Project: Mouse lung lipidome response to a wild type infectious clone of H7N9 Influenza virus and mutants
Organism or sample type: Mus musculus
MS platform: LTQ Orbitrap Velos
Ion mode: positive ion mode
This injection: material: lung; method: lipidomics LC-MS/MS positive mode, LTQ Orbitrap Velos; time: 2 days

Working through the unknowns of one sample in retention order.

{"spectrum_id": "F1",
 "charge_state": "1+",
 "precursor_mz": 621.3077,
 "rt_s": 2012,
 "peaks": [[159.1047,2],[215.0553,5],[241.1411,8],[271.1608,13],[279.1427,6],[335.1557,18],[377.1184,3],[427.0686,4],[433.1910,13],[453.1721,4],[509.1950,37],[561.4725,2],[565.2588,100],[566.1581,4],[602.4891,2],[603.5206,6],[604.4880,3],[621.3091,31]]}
Ion formula C33H51O7P2+; adduct and structure open. A better scan would help confirm this.

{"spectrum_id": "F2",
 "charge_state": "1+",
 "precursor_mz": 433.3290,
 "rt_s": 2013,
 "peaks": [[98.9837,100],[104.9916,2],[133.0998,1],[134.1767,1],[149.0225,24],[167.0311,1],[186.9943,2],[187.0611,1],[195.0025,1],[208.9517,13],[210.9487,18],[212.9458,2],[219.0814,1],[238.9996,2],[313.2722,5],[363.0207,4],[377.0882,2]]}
Ion formula probably C27H45O4+. Much of the strong signal is not assigned to this ion.

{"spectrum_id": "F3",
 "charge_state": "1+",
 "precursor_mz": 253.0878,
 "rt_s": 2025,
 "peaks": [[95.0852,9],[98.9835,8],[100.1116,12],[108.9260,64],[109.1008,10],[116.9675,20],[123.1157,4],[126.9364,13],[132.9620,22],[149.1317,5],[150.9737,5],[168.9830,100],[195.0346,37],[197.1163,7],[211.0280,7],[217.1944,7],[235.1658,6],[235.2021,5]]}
Fragments with one fitting formula: 109.1008 C8H13+, 95.0852 C7H11+. No confident formula. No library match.

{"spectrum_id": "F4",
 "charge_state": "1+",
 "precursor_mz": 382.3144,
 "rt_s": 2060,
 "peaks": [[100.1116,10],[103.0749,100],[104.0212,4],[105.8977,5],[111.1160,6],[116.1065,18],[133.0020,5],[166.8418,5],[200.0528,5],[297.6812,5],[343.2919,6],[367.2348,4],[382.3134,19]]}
Fragments with one fitting formula: 116.1065 C6H14NO+, 111.1160 C8H15+, 103.0749 C5H11O2+, 100.1116 C6H14N+. No confident formula. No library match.

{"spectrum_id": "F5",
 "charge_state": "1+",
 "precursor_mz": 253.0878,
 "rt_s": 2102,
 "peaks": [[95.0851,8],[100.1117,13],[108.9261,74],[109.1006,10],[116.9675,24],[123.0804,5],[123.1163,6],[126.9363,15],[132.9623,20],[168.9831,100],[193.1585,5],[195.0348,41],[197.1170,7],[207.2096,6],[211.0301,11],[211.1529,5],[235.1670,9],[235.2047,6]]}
Fragments with one fitting formula: 123.1163 C9H15+, 123.0804 C8H11O+, 109.1006 C8H13+, 95.0851 C7H11+. No confident formula. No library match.

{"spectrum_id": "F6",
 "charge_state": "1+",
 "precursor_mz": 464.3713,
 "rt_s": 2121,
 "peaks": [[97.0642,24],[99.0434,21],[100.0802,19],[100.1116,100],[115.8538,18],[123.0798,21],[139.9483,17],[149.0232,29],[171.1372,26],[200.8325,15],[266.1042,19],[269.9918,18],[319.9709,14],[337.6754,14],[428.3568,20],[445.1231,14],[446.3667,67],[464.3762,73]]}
Fragments with one fitting formula: 171.1372 C10H19O2+, 123.0798 C8H11O+, 100.1116 C6H14N+, 99.0434 C5H7O2+, 97.0642 C6H9O+. No confident formula. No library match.

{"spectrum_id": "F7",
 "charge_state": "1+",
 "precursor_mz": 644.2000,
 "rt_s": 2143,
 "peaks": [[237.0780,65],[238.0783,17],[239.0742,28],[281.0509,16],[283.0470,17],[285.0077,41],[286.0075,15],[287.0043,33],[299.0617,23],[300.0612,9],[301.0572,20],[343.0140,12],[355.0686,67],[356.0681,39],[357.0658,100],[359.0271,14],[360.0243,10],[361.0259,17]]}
No confident formula. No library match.

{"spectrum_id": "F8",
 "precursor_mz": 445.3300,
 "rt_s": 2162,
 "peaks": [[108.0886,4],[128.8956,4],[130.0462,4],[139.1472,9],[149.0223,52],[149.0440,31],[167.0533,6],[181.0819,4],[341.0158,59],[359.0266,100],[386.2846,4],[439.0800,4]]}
Likely siloxane background ion.

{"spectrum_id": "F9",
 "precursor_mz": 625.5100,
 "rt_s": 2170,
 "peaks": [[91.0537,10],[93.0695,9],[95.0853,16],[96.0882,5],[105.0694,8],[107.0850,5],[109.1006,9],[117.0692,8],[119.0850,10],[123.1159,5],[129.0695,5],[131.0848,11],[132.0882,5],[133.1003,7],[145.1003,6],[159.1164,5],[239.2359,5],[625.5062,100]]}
Fragments with one fitting formula: 159.1164 C12H15+, 145.1003 C11H13+, 133.1003 C10H13+, 131.0848 C10H11+, 129.0695 C10H9+, 123.1159 C9H15+, 119.0850 C9H11+, 117.0692 C9H9+, 109.1006 C8H13+, 107.0850 C8H11+, 105.0694 C8H9+, 95.0853 C7H11+, 93.0695 C7H9+, 91.0537 C7H7+. Ranked ion formulas (unconfirmed): C36H69N2O6+ (score 0.24, explains 88%). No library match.

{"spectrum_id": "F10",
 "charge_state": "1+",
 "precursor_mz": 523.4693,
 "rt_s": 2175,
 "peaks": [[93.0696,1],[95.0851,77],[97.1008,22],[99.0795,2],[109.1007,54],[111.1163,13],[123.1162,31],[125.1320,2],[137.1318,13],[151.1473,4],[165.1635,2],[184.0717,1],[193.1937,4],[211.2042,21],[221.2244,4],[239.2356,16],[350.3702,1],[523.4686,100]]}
Ion formula probably C33H63O4+.
Fragment ions: m/z 95.0851 C7H11+; m/z 97.1008 C7H13+; m/z 109.1007 C8H13+; m/z 111.1163 C8H15+; m/z 123.1162 C9H15+; m/z 137.1318 C10H17+; m/z 151.1473 C11H19+; m/z 193.1937 C14H25+; m/z 211.2042 C14H27O+; m/z 221.2244 C16H29+; m/z 239.2356 C16H31O+; m/z 523.4686 precursor

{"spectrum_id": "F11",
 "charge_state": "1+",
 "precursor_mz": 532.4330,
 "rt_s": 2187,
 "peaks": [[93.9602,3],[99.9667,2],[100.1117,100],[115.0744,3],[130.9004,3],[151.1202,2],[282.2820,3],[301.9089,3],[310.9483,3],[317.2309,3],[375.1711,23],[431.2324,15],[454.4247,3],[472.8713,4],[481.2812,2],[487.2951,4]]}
Fragments with one fitting formula: 100.1117 C6H14N+. Ranked ion formulas (unconfirmed): C33H58NO4+ (score 0.37, explains 33%). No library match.

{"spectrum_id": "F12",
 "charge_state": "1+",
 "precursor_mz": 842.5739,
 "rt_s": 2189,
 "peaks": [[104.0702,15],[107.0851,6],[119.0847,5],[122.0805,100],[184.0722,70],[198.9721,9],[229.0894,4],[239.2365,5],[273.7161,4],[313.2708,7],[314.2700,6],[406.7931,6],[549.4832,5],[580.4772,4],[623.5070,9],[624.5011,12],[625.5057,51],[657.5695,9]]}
Fragments with one fitting formula: 122.0805 C4H12NO3+, 119.0847 C9H11+, 107.0851 C8H11+, 104.0702 C4H10NO2+. No confident formula. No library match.

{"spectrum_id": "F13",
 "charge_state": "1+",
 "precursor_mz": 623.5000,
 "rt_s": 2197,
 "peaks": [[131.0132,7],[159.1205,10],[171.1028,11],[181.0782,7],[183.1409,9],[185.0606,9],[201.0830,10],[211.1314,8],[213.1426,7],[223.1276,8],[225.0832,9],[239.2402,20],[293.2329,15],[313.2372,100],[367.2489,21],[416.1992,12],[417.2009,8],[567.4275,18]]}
Ion formula C41H67O4+; adduct and structure open. A better scan would help confirm this.

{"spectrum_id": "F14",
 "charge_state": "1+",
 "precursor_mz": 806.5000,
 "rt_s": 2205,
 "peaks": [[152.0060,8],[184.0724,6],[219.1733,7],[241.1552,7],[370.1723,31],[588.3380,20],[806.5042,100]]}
Tentatively CC(C)Cc1cc(Cn2c(=O)n(Cc3cc(CC(C)C)c(O)c(C(C)(C)C)c3)c(=O)n(Cc3cc(CC(C)C)c(O)c(C(C)(C)C)c3)c2=O)cc(C(C)(C)C)c1O or a related isomer (C48H69N3O6, [M+Na]+). Class: Benzene and substituted derivatives.
Fragment ions: m/z 152.0060 C3H3N3NaO3+; m/z 184.0724 C10H11NNaO+; m/z 219.1733 C15H23O+; m/z 241.1552 C15H22NaO+; m/z 370.1723 C18H25N3NaO4+; m/z 806.5042 precursor
Candidates for C48H69N3O6 [M+Na]+, with the chance of each: Irganox 3114, CC(C)(C)c1cc(Cn2c(=O)n(Cc3cc(C(C)(C)C)c(O)c(C(C)(C)C)c3)c(=O)n(Cc3cc(C(C)(C)C)c(O)c(C(C)(C)C)c3)c2=O)cc(C(C)(C)C)c1O, p=0.30; CC(C)Cc1cc(Cn2c(=O)n(Cc3cc(CC(C)C)c(O)c(C(C)(C)C)c3)c(=O)n(Cc3cc(CC(C)C)c(O)c(C(C)(C)C)c3)c2=O)cc(C(C)(C)C)c1O, p=0.03; none of these, p=0.67

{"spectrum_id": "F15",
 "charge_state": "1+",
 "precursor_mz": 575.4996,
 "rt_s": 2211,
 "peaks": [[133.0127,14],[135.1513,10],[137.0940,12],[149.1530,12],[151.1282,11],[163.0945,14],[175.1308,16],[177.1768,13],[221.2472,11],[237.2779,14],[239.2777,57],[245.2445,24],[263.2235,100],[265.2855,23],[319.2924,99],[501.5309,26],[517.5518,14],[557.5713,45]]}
Ion formula C37H67O4+; adduct and structure open. A better scan would help confirm this. Much of the strong signal is not assigned to this ion.
